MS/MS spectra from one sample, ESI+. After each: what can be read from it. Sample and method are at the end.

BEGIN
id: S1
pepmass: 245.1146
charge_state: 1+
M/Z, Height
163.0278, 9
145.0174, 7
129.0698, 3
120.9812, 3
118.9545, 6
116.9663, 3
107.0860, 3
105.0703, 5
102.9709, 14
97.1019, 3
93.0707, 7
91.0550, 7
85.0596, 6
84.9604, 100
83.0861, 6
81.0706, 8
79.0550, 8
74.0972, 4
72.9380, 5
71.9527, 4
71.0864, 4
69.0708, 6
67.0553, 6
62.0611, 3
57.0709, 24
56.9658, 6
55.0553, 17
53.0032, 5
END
Small ions: 93.0707 C7H9+, 91.0550 C7H7+, 83.0861 C6H11+, 81.0706 C6H9+, 79.0550 C6H7+, 69.0708 C5H9+. Eluted at 7.9 min.

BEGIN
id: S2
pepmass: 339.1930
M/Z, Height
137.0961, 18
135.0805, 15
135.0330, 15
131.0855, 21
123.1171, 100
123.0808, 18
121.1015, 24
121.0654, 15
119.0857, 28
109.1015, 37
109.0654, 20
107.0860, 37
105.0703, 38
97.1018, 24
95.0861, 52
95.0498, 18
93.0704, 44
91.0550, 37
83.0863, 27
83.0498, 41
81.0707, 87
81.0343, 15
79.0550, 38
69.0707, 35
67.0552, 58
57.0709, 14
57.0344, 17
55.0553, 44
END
C20H28NaO3+; most likely C20H28O3 as [M+Na]+. No structure assigned. Eluted at 7.7 min.
Peaks:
  137.0961 C9H13O+
  135.0805 C9H11O+
  131.0855 C10H11+
  123.1171 C9H15+
  123.0808 C8H11O+
  121.1015 C9H13+
  121.0654 C8H9O+
  119.0857 C9H11+
  109.1015 C8H13+
  109.0654 C7H9O+
  107.0860 C8H11+
  105.0703 C8H9+
  97.1018 C7H13+
  95.0861 C7H11+
  95.0498 C6H7O+
  93.0704 C7H9+
  91.0550 C7H7+
  83.0863 C6H11+
  83.0498 C5H7O+
  81.0707 C6H9+
  81.0343 C5H5O+
  79.0550 C6H7+
  69.0707 C5H9+
  67.0552 C5H7+
  57.0709 C4H9+
  57.0344 C3H5O+
  55.0553 C4H7+

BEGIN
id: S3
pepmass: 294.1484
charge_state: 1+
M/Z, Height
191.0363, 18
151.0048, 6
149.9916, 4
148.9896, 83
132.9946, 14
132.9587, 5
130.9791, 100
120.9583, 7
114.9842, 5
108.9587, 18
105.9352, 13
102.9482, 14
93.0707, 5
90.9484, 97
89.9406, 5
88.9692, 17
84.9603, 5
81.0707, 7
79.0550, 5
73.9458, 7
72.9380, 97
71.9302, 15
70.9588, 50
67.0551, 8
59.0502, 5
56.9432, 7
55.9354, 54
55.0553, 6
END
Likely iron adduct ion: FeC13H29NONa+. Eluted at 7.6 min.

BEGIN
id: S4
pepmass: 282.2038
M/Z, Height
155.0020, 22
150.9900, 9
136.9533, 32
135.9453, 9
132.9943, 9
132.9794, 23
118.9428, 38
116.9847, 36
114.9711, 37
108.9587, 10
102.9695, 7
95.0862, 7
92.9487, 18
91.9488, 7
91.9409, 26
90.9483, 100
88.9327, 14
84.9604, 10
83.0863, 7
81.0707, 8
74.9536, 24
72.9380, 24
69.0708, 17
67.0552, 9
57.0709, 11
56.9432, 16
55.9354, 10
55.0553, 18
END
Small ions: 83.0863 C6H11+, 81.0707 C6H9+, 69.0708 C5H9+, 67.0552 C5H7+. Eluted at 7.4 min.

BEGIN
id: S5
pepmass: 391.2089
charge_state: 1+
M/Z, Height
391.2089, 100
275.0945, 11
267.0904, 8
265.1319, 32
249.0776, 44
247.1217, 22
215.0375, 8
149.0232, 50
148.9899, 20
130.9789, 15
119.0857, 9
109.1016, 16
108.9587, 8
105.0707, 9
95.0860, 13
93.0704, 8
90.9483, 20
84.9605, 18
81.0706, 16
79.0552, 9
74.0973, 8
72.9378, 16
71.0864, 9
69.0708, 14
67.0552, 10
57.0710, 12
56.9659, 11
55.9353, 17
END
Ion formula C20H32NaO6+; adduct and structure open. This ion alone may not settle the call. Some main peaks are unassigned, so the spectrum may be mixed. Eluted at 7.6 min.

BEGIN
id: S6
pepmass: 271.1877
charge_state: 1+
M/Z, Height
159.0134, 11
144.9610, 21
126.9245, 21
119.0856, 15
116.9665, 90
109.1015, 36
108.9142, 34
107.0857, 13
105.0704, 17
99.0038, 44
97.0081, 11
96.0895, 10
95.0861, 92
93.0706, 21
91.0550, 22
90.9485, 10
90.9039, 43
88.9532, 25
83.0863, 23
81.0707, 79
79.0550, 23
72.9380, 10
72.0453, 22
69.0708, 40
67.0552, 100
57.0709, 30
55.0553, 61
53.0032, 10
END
Small ions: 69.0708 C5H9+. Eluted at 7.5 min.

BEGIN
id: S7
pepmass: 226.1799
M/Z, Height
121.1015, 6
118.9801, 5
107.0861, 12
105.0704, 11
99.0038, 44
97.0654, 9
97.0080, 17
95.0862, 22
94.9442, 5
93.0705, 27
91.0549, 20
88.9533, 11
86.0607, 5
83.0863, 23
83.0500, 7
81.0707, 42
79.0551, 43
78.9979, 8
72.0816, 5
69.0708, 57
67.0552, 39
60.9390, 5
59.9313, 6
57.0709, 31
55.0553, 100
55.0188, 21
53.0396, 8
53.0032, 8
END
Tentative composition C13H24NO2+. Eluted at 7.4 min.
Peaks:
  121.1015 C9H13+ (C4H11NO2 lost)
  107.0861 C8H11+ (C5H13NO2 lost)
  105.0704 C8H9+ (C5H15NO2 lost)
  97.0654 C6H9O+ (C7H15NO lost)
  95.0862 C7H11+ (C6H13NO2 lost)
  93.0705 C7H9+ (C6H15NO2 lost)
  91.0549 C7H7+ (C6H17NO2 lost)
  83.0863 C6H11+ (C7H13NO2 lost)
  83.0500 C5H7O+ (C8H17NO lost)
  81.0707 C6H9+ (C7H15NO2 lost)
  79.0551 C6H7+ (C7H17NO2 lost)
  69.0708 C5H9+ (C8H15NO2 lost)
  67.0552 C5H7+ (C8H17NO2 lost)
  57.0709 C4H9+ (C9H15NO2 lost)
  55.0553 C4H7+ (C9H17NO2 lost)
  55.0188 C3H3O+ (C10H21NO lost)
  53.0396 C4H5+ (C9H19NO2 lost)
  53.0032 C3HO+ (C10H23NO lost)

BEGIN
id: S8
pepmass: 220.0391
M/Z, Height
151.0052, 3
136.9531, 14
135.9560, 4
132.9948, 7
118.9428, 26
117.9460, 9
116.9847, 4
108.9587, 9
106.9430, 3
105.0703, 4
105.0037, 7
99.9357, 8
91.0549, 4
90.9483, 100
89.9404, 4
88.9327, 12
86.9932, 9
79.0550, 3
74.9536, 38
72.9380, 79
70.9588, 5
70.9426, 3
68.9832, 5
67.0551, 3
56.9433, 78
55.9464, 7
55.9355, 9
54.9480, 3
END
Likely inorganic or metal-containing ion. Eluted at 7.8 min.

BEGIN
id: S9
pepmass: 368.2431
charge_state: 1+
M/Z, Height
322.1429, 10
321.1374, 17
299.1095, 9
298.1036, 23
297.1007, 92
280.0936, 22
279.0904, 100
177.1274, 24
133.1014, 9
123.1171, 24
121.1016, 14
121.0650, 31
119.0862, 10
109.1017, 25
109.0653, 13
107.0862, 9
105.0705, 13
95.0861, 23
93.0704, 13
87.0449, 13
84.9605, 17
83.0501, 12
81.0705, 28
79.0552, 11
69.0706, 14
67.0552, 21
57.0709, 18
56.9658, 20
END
Tentative composition C20H34NO5+. Eluted at 7.8 min.
Peaks:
  177.1274 C12H17O+ (C8H17NO4 lost)
  133.1014 C10H13+
  123.1171 C9H15+
  121.1016 C9H13+
  121.0650 C8H9O+
  119.0862 C9H11+
  109.1017 C8H13+
  109.0653 C7H9O+
  107.0862 C8H11+
  105.0705 C8H9+
  95.0861 C7H11+
  93.0704 C7H9+
  87.0449 C4H7O2+
  83.0501 C5H7O+
  81.0705 C6H9+
  79.0552 C6H7+
  69.0706 C5H9+
  67.0552 C5H7+
  57.0709 C4H9+
Possible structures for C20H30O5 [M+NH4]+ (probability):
  14% C=C1CCC2C(C)(CO)C(O)CCC2(C)C1CC(O)C1=CCOC1=O
  14% 14-deoxy-11-hydroxyandrographolide, C=C1CCC2C(C)(CO)C(O)CCC2(C)C1C(O)CC1=CCOC1=O
  6% C=C1CCC2C(C)(CO)C(O)CCC2(C)C1CCC1=C(O)COC1=O
  66% something else

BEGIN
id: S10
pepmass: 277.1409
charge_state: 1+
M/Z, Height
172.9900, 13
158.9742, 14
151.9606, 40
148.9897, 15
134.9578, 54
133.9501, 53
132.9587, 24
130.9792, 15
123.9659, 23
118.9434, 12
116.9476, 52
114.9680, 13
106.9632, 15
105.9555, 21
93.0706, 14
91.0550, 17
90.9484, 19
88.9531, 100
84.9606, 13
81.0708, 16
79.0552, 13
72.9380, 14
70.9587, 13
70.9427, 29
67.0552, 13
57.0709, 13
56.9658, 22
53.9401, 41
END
Tentative composition C14H22NaO4+. Some main peaks are unassigned, so the spectrum may be mixed. Eluted at 7.5 min.

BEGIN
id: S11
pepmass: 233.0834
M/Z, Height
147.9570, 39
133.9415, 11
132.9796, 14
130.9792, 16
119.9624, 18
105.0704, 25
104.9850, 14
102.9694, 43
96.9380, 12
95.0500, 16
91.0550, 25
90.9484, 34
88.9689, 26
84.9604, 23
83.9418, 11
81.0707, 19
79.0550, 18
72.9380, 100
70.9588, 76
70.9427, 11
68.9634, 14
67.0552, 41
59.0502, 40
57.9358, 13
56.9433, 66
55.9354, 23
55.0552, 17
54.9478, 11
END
Likely iron adduct ion: FeC9H21O3+. Eluted at 7.5 min.

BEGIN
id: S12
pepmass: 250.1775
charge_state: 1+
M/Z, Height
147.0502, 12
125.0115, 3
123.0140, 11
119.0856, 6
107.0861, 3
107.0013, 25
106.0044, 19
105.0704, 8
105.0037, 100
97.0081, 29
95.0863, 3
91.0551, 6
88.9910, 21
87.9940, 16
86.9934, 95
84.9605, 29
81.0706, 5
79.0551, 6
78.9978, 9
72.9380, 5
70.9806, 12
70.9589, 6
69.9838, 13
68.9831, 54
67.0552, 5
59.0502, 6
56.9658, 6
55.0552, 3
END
Ion formula C13H25NNaO2+; adduct and structure open. This ion alone may not settle the call. Some main peaks are unassigned, so the spectrum may be mixed. Eluted at 7.6 min.

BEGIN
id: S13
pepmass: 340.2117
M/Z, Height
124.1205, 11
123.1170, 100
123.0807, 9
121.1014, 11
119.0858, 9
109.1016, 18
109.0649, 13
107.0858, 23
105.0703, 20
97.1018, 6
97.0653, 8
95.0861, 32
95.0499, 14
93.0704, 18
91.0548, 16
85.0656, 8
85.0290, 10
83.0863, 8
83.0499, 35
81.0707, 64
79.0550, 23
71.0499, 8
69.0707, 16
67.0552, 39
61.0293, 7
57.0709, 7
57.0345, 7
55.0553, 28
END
C18H30NO5+; most likely C18H26O5 as [M+NH4]+. No structure assigned. Eluted at 7.8 min.
Peaks:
  123.1170 C9H15+
  123.0807 C8H11O+
  121.1014 C9H13+
  119.0858 C9H11+
  109.1016 C8H13+
  109.0649 C7H9O+
  107.0858 C8H11+
  105.0703 C8H9+
  97.1018 C7H13+
  97.0653 C6H9O+
  95.0861 C7H11+
  95.0499 C6H7O+
  93.0704 C7H9+
  91.0548 C7H7+
  85.0656 C5H9O+
  85.0290 C4H5O2+
  83.0863 C6H11+
  83.0499 C5H7O+
  81.0707 C6H9+
  79.0550 C6H7+
  71.0499 C4H7O+
  69.0707 C5H9+
  67.0552 C5H7+
  61.0293 C2H5O2+
  57.0709 C4H9+
  57.0345 C3H5O+
  55.0553 C4H7+

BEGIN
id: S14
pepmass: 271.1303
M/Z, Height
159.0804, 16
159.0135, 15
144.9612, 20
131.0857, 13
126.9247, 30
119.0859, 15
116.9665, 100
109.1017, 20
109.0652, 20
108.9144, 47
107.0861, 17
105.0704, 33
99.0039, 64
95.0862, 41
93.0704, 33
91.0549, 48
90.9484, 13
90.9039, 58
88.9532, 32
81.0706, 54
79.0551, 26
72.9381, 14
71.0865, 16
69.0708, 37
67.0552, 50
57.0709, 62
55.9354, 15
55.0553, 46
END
Tentative composition C15H20NaO3+. Eluted at 8.0 min.
Peaks:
  159.0804 C11H11O+ (C4H9NaO2 lost)
  131.0857 C10H11+ (C5H9NaO3 lost)
  119.0859 C9H11+ (C6H9NaO3 lost)
  109.1017 C8H13+ (C7H7NaO3 lost)
  109.0652 C7H9O+ (C8H11NaO2 lost)
  107.0861 C8H11+ (C7H9NaO3 lost)
  105.0704 C8H9+ (C7H11NaO3 lost)
  95.0862 C7H11+ (C8H9NaO3 lost)
  93.0704 C7H9+ (C8H11NaO3 lost)
  91.0549 C7H7+ (C8H13NaO3 lost)
  81.0706 C6H9+ (C9H11NaO3 lost)
  79.0551 C6H7+ (C9H13NaO3 lost)
  71.0865 C5H11+
  69.0708 C5H9+
  67.0552 C5H7+
  57.0709 C4H9+
  55.0553 C4H7+
Possible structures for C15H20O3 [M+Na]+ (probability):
  13% CC1CC(=O)C23C(C)C(C(=O)O)=CC2(C)CCC13
  87% something else

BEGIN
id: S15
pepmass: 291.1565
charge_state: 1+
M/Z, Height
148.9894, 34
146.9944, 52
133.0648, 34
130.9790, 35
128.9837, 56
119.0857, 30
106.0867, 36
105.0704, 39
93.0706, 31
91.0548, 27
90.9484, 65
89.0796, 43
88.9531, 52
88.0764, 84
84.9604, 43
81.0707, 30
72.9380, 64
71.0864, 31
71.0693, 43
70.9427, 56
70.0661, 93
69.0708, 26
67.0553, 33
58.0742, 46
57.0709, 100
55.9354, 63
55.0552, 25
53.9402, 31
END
Small ions: 119.0857 C9H11+, 106.0867 C4H12NO2+, 105.0704 C8H9+, 93.0706 C7H9+, 91.0548 C7H7+, 88.0764 C4H10NO+, 81.0707 C6H9+, 71.0864 C5H11+, 70.0661 C4H8N+, 69.0708 C5H9+. Eluted at 7.6 min.

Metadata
Sample origin: Desmonostoc muscorum
MS platform: Q Exactive Focus
Preparation in this study: SPE fractionation with n-hexane, ethyl acetate and methanol; analysed on a Q Exactive Focus.
This injection: method: Q Exactive Focus; strain: LEGE 12446; material: cyanobacterial biomass extract
Dataset: Desmonostoc muscorum LEGE 12446
Keywords: Cyanobacteria, Natural Products
Accession: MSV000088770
